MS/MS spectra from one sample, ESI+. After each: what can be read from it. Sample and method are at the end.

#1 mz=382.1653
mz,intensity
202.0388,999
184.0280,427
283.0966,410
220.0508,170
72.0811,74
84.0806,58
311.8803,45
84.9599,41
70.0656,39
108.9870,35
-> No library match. No formula scored well. Low-mass fragments fit 84.0806 C5H10N+, 72.0811 C4H10N+. Retention 0.5 min.

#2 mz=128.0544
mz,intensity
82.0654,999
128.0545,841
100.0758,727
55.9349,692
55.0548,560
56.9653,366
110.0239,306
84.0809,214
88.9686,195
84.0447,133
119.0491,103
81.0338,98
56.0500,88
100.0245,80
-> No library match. No formula scored well. Low-mass fragments fit 82.0654 C5H8N+, 56.0500 C3H6N+, 55.0548 C4H7+. Retention 0.5 min.

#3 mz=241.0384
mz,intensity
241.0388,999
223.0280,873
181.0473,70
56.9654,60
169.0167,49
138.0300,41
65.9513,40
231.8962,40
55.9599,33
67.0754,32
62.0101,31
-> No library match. Tentative formulas, best first: C7H13O7S+ (41% of fragment height). Mass differences fit H2O to 223.0280. Retention 2.4 min.

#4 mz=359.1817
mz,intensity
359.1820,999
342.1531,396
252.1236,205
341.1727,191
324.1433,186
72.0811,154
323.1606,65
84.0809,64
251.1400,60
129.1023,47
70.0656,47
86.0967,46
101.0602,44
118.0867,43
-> Ion formula probably C16H27N2O7+. Another ion of the same compound would help confirm this. Retention 0.4 min.
Assigned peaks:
- 359.1820 C16H27N2O7+ (precursor)
- 323.1606 C16H23N2O5+ (loss of 2 H2O)
- 252.1236 C13H18NO4+
- 251.1400 C13H19N2O3+
- 129.1023 C6H13N2O+
- 118.0867 C5H12NO2+
- 101.0602 C5H9O2+
- 86.0967 C5H12N+
- 84.0809 C5H10N+
- 72.0811 C4H10N+
- 70.0656 C4H8N+

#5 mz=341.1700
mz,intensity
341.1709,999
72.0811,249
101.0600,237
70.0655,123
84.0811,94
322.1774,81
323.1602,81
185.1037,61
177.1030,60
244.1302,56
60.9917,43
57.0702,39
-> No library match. No formula scored well. Mass differences fit H2O to 323.1602. Low-mass fragments fit 101.0600 C5H9O2+, 84.0811 C5H10N+, 72.0811 C4H10N+, 70.0655 C4H8N+, 57.0702 C4H9+. Retention 0.4 min.

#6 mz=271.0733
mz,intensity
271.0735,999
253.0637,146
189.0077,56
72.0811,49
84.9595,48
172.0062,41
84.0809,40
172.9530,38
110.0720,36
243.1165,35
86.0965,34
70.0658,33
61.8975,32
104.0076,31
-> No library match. No formula scored well. Mass differences fit H2O to 253.0637. Low-mass fragments fit 86.0965 C5H12N+, 84.0809 C5H10N+, 72.0811 C4H10N+. Retention 0.5 min.

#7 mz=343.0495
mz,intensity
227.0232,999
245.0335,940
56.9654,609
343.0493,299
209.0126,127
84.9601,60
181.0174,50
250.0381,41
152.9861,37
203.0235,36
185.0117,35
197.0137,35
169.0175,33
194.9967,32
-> Likely calcium adduct ion: CaC16H15O6+. Retention 1.5 min.

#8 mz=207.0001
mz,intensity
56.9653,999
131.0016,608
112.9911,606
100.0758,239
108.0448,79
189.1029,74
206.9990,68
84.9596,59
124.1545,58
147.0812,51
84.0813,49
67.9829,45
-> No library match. No formula scored well. Retention 0.7 min.

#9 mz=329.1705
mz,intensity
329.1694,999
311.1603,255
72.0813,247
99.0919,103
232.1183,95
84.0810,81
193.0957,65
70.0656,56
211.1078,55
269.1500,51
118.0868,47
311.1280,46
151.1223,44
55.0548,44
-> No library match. Tentative formulas, best first: C15H25N2O6+ (74% of fragment height). The first would be C15H24N2O6 as [M+H]+. Under C15H25N2O6+: peaks explained: 311.1603 C15H23N2O5+, 269.1500 C13H21N2O4+, 232.1183 C10H18NO5+, 211.1078 C10H15N2O3+, 151.1223 C9H15N2+, 118.0868 C5H12NO2+, 99.0919 C5H11N2+, 84.0810 C5H10N+, 72.0813 C4H10N+, 70.0656 C4H8N+, 55.0548 C4H7+. Mass differences fit H2O to 311.1603, C2H4O2 to 269.1500. Retention 0.4 min.

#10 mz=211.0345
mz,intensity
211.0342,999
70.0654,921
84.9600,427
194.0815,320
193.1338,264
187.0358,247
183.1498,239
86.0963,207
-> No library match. No formula scored well. Retention 2.4 min.

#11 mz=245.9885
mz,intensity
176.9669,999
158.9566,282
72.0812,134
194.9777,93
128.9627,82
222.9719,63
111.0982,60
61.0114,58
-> Reads as inorganic or metal-containing ion. Retention 0.8 min.

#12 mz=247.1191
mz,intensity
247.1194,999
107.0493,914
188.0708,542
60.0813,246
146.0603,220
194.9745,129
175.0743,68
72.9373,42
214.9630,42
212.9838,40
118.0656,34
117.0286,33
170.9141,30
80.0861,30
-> Ion formula probably C12H15N4O2+. Retention 1.5 min.
Assigned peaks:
- 247.1194 C12H15N4O2+ (precursor)
- 188.0708 C11H10NO2+ (loss of CH5N3)
- 146.0603 C9H8NO+
- 107.0493 C7H7O+
- 60.0813 C3H10N+

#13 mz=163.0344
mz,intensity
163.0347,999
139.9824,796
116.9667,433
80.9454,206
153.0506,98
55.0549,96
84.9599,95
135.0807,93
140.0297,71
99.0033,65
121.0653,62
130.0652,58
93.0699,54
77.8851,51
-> Reads as inorganic or metal-containing ion. Retention 0.7 min.

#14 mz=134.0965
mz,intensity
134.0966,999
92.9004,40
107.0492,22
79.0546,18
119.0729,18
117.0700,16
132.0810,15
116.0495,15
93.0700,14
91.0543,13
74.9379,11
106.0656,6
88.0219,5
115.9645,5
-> The ion is C9H12N+. Retention 0.5 min.

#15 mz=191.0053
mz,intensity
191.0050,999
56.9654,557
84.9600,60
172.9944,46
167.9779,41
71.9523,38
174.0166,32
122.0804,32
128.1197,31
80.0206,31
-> Reads as inorganic or metal-containing ion. Retention 2.1 min.

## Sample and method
Species: Homo sapiens
Mass spectrometer: Q Exactive
Sample metadata: extract: 80% methanol; time: waking; material: saliva
Project: SEED - Saliva Dataset
